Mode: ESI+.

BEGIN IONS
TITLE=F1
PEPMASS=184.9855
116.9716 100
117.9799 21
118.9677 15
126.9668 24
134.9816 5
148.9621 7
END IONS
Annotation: Reads as inorganic or metal-containing ion. Confidence 0.80. Retention 10.2 min.

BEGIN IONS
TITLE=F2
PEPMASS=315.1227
105.0333 37 C7H5O+
106.0372 3
149.0596 100 C9H9O2+ loss of C9H10O3
150.0634 11
END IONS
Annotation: [M+H]+ of C18H18O5; best candidate, uncertain: Diethylene glycol dibenzoate, O=C(OCCOCCOC(=O)c1ccccc1)c1ccccc1. Confidence 0.56. Retention 5.4 min.
Possible structures for C18H18O5 [M+H]+ (probability): 56% Diethylene glycol dibenzoate, O=C(OCCOCCOC(=O)c1ccccc1)c1ccccc1 | 44% not listed

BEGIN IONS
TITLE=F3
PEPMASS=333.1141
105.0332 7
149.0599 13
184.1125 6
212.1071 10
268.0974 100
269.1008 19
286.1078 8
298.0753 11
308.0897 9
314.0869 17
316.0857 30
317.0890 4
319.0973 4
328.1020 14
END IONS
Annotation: Reads as metal adduct ion. Confidence 0.62. Retention 5.6 min.

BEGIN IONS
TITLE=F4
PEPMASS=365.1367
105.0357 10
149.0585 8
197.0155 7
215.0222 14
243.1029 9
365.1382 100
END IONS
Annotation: Tentative composition C20H22NaO5+. This scan alone may not settle the call. Retention 5.3 min.

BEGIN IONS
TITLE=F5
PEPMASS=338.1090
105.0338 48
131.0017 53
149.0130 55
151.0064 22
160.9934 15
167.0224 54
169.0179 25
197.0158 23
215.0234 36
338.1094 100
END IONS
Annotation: Tentative composition C18H18NaO5+. What was isolated is the M+1 isotope of that ion. Retention 3.1 min.

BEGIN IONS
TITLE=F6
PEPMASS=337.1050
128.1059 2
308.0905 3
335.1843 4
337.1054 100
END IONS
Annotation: Tentative composition C18H18NaO5+. This scan alone may not settle the call. Retention 9.6 min.

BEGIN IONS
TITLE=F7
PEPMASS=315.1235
105.0336 38 C7H5O+
106.0376 2
149.0600 100 C9H9O2+ loss of C9H10O3
150.0637 12
END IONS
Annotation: Likely Diethylene glycol dibenzoate, O=C(OCCOCCOC(=O)c1ccccc1)c1ccccc1 or a close isomer (C18H18O5, [M+H]+). Confidence 0.89. Retention 7.6 min.
Possible structures for C18H18O5 [M+H]+ (probability): 42% Diethylene glycol dibenzoate, O=C(OCCOCCOC(=O)c1ccccc1)c1ccccc1 | 58% not listed

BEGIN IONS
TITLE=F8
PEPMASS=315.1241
105.0339 38 C7H5O+
106.0376 3
149.0599 100 C9H9O2+ loss of C9H10O3
150.0637 11
END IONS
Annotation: Likely Diethylene glycol dibenzoate, O=C(OCCOCCOC(=O)c1ccccc1)c1ccccc1 or a close isomer (C18H18O5, [M+H]+). Confidence 0.89. Retention 3.1 min.
Possible structures for C18H18O5 [M+H]+ (probability): 48% Diethylene glycol dibenzoate, O=C(OCCOCCOC(=O)c1ccccc1)c1ccccc1 | 52% not listed

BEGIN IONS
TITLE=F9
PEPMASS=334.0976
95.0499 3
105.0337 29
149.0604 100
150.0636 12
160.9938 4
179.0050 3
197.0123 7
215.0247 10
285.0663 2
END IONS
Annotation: Unassigned. Retention 3.4 min.

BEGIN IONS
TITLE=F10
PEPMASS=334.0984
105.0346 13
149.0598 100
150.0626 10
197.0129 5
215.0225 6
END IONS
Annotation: No confident match or formula. Retention 8.3 min.

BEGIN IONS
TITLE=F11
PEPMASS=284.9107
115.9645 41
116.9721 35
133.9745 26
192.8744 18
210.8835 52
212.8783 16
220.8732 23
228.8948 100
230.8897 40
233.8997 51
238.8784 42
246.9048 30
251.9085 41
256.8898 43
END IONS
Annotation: Reads as inorganic or metal-containing ion. Confidence 0.80. Retention 10.2 min.

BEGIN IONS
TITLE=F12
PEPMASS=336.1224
105.0340 100 C7H5O+
106.0379 24
131.0027 18
149.0147 23
149.0609 73 C9H9O2+ loss of C9H10NNaO2
151.0651 13
167.0234 12
179.0008 50
197.0149 51
215.0238 99
233.0336 17
267.0553 15
336.1191 38 C18H19NNaO4+ precursor
END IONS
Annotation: Tentative composition C18H19NNaO4+. Confidence 0.60. Retention 6.6 min.
Possible structures for C18H19NO4 [M+Na]+ (probability): 20% Coumarin 314, CCOC(=O)c1cc2cc3c4c(c2oc1=O)CCCN4CCC3 | 80% not listed

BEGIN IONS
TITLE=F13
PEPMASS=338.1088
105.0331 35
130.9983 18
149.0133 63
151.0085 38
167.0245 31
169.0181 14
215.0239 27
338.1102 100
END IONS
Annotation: Candidate ion formulas, none certain: C16H20NO5S+ 0.13. Retention 4.2 min.

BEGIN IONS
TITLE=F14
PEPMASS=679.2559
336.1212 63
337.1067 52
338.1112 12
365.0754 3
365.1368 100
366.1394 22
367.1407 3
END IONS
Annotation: Candidate ion formulas, none certain: C31H44NaO15+ 0.09. Retention 5.7 min.

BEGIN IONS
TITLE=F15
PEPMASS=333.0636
105.0336 40 C7H5O+
106.0356 3
108.0469 2
149.0598 100 C9H9O2+ loss of C3H5N4NaO2S
150.0632 8
179.0019 3
197.0130 4
215.0234 13
333.0648 18 C12H14N4NaO4S+ precursor
END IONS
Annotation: Likely Sulfadimethoxine, COc1cc(NS(=O)(=O)c2ccc(N)cc2)nc(OC)n1 (C12H14N4O4S, [M+Na]+). Likely class: Benzene and substituted derivatives. This ion alone may not settle the call. Confidence 0.74. Retention 3.9 min.

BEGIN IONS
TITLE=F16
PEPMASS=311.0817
92.0496 22 C6H6N+ (*c1ccc(N)cc1)
108.0444 38 C6H6NO+
127.0503 4
141.0537 4
154.0616 10 C6H8N3O2+ (*Nc1cc(OC)nc(OC)n1)
155.0693 8
156.0119 40 C6H6NO2S+ (*S(=O)(=O)c1ccc(N)cc1)
156.0773 100 C6H10N3O2+ (*Nc1cc(OC)nc(OC)n1)
157.0803 7
173.0587 7
218.0238 7 C6H8N3O4S+ (*S(=O)(=O)Nc1cc(OC)nc(OC)n1)
230.0802 4
245.1036 11 C12H13N4O2+ loss of H2O2S
311.0815 18 C12H15N4O4S+ precursor
END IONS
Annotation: Likely Sulfadimethoxine, COc1cc(NS(=O)(=O)c2ccc(N)cc2)nc(OC)n1 (C12H14N4O4S, [M+H]+). Confidence 0.79. Retention 3.9 min.
Possible structures for C12H14N4O4S [M+H]+ (probability): 79% Sulfadimethoxine, COc1cc(NS(=O)(=O)c2ccc(N)cc2)nc(OC)n1 | 9% sulphamoprine, COc1cc(OC)nc(NS(=O)(=O)c2ccc(N)cc2)n1 | 5% Sulfadoxine, COc1ncnc(NS(=O)(=O)c2ccc(N)cc2)c1OC | 7% not listed

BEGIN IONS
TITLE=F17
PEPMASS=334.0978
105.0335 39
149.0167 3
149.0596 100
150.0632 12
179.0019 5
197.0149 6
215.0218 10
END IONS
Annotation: Unknown. Retention 3.9 min.

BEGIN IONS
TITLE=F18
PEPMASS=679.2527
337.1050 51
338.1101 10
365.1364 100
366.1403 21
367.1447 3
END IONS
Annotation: Tentative composition C38H40NaO10+. This ion alone may not settle the call. Confidence 0.83. Retention 3.3 min.

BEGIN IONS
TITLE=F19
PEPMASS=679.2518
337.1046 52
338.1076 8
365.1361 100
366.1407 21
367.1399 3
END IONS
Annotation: Tentative composition C38H40NaO10+. This ion alone may not settle the call. Confidence 0.62. Retention 6.6 min.

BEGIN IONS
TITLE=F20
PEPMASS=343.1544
105.0340 97 C7H5O+
106.0371 8
149.0116 3
163.0764 100 C10H11O2+ loss of C10H12O3
164.0791 10
179.0009 3
215.0259 5
END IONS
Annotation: [M+H]+ of C20H22O5; best candidate, uncertain: Di(propylene glycol) dibenzoate, CC(COCC(C)OC(=O)c1ccccc1)OC(=O)c1ccccc1. Likely class: Benzene and substituted derivatives. Confidence 0.61. Retention 3.9 min.
Possible structures for C20H22O5 [M+H]+ (probability): 61% Di(propylene glycol) dibenzoate, CC(COCC(C)OC(=O)c1ccccc1)OC(=O)c1ccccc1 | 11% 2-(2-benzoyloxypropoxy)propyl benzoate, CC(COC(=O)c1ccccc1)OCC(C)OC(=O)c1ccccc1 | 10% 3-(3-benzoyloxypropoxy)propyl benzoate, O=C(OCCCOCCCOC(=O)c1ccccc1)c1ccccc1 | 9% 2-(1-benzoyloxypropan-2-yloxy)propyl benzoate, CC(COC(=O)c1ccccc1)OC(C)COC(=O)c1ccccc1 | 9% not listed

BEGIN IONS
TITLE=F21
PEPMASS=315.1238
105.0335 36 C7H5O+
149.0600 100 C9H9O2+ loss of C9H10O3
150.0635 11
268.0953 4
269.1026 4
END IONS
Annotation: Likely Diethylene glycol dibenzoate, O=C(OCCOCCOC(=O)c1ccccc1)c1ccccc1 or a close isomer (C18H18O5, [M+H]+). Confidence 0.89. Retention 9.9 min.
Possible structures for C18H18O5 [M+H]+ (probability): 42% Diethylene glycol dibenzoate, O=C(OCCOCCOC(=O)c1ccccc1)c1ccccc1 | 58% not listed

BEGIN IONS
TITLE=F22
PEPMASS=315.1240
105.0342 38 C7H5O+
149.0597 100 C9H9O2+ loss of C9H10O3
150.0634 11
268.0969 2
END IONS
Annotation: Likely Diethylene glycol dibenzoate, O=C(OCCOCCOC(=O)c1ccccc1)c1ccccc1 or a close isomer (C18H18O5, [M+H]+). Confidence 0.89. Retention 8.2 min.
Possible structures for C18H18O5 [M+H]+ (probability): 42% Diethylene glycol dibenzoate, O=C(OCCOCCOC(=O)c1ccccc1)c1ccccc1 | 58% not listed

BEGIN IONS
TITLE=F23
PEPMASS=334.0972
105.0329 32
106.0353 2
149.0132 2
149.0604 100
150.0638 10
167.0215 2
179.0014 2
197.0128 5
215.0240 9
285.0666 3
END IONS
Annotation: No confident match or formula. Retention 5.1 min.

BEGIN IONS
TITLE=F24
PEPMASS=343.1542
105.0335 93 C7H5O+
106.0372 9
149.0133 3
149.0583 7 C9H9O2+ loss of C11H14O3
163.0761 100 C10H11O2+ loss of C10H12O3
164.0783 12
215.0225 4
341.2682 3
END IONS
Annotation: [M+H]+ of C20H22O5; best candidate, uncertain: Di(propylene glycol) dibenzoate, CC(COCC(C)OC(=O)c1ccccc1)OC(=O)c1ccccc1. Likely class: Benzene and substituted derivatives. Confidence 0.61. Retention 4.9 min.
Possible structures for C20H22O5 [M+H]+ (probability): 61% Di(propylene glycol) dibenzoate, CC(COCC(C)OC(=O)c1ccccc1)OC(=O)c1ccccc1 | 11% 2-(2-benzoyloxypropoxy)propyl benzoate, CC(COC(=O)c1ccccc1)OCC(C)OC(=O)c1ccccc1 | 10% 3-(3-benzoyloxypropoxy)propyl benzoate, O=C(OCCCOCCCOC(=O)c1ccccc1)c1ccccc1 | 9% 2-(1-benzoyloxypropan-2-yloxy)propyl benzoate, CC(COC(=O)c1ccccc1)OC(C)COC(=O)c1ccccc1 | 9% not listed

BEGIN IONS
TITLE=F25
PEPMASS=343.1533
105.0335 83 C7H5O+
106.0368 12
149.0138 4
163.0752 100 C10H11O2+ loss of C10H12O3
164.0794 11
167.0233 4
197.0114 5
215.0197 7
341.2328 4
341.2623 7
END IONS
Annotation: [M+H]+ of C20H22O5; best candidate, uncertain: Di(propylene glycol) dibenzoate, CC(COCC(C)OC(=O)c1ccccc1)OC(=O)c1ccccc1. Likely class: Benzene and substituted derivatives. This scan alone may not settle the call. Confidence 0.57. Retention 7.4 min.
Possible structures for C20H22O5 [M+H]+ (probability): 57% Di(propylene glycol) dibenzoate, CC(COCC(C)OC(=O)c1ccccc1)OC(=O)c1ccccc1 | 13% 2-(2-benzoyloxypropoxy)propyl benzoate, CC(COC(=O)c1ccccc1)OCC(C)OC(=O)c1ccccc1 | 10% 3-(3-benzoyloxypropoxy)propyl benzoate, O=C(OCCCOCCCOC(=O)c1ccccc1)c1ccccc1 | 5% 2-(1-benzoyloxypropan-2-yloxy)propyl benzoate, CC(COC(=O)c1ccccc1)OC(C)COC(=O)c1ccccc1 | 15% not listed

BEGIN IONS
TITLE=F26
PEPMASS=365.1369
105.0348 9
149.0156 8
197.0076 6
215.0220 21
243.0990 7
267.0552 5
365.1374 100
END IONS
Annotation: Tentative composition C20H22NaO5+. Retention 4.2 min.

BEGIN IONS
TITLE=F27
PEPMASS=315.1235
105.0335 36 C7H5O+
106.0373 2
149.0601 100 C9H9O2+ loss of C9H10O3
150.0633 10
END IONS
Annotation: [M+H]+ of C18H18O5; best candidate, uncertain: Diethylene glycol dibenzoate, O=C(OCCOCCOC(=O)c1ccccc1)c1ccccc1. Confidence 0.56. Retention 4.8 min.
Possible structures for C18H18O5 [M+H]+ (probability): 56% Diethylene glycol dibenzoate, O=C(OCCOCCOC(=O)c1ccccc1)c1ccccc1 | 44% not listed

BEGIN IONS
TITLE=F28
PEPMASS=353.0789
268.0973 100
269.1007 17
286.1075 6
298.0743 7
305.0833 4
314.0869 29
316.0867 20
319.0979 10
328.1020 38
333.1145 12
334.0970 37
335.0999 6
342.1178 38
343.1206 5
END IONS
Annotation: Tentative composition C18H18KO5+. This ion alone may not settle the call. Some main peaks are unassigned, so the spectrum may be mixed. Retention 5.5 min.

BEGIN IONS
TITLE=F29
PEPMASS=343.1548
105.0335 93 C7H5O+
106.0375 6
149.0591 6 C9H9O2+ loss of C11H14O3
163.0754 100 C10H11O2+ loss of C10H12O3
164.0804 16
197.0133 3
215.0234 3
END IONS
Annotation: [M+H]+ of C20H22O5; best candidate, uncertain: Di(propylene glycol) dibenzoate, CC(COCC(C)OC(=O)c1ccccc1)OC(=O)c1ccccc1. Confidence 0.61. Retention 3.3 min.
Possible structures for C20H22O5 [M+H]+ (probability): 61% Di(propylene glycol) dibenzoate, CC(COCC(C)OC(=O)c1ccccc1)OC(=O)c1ccccc1 | 11% 2-(2-benzoyloxypropoxy)propyl benzoate, CC(COC(=O)c1ccccc1)OCC(C)OC(=O)c1ccccc1 | 10% 3-(3-benzoyloxypropoxy)propyl benzoate, O=C(OCCCOCCCOC(=O)c1ccccc1)c1ccccc1 | 9% 2-(1-benzoyloxypropan-2-yloxy)propyl benzoate, CC(COC(=O)c1ccccc1)OC(C)COC(=O)c1ccccc1 | 9% not listed

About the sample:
Mass spectrometer: maXis
Preparation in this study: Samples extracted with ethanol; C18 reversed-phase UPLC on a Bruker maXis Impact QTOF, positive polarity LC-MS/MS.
Material: standard mix
Run type: standard
Method: C18 RP-UPLC maXis Impact positive mode
Keywords: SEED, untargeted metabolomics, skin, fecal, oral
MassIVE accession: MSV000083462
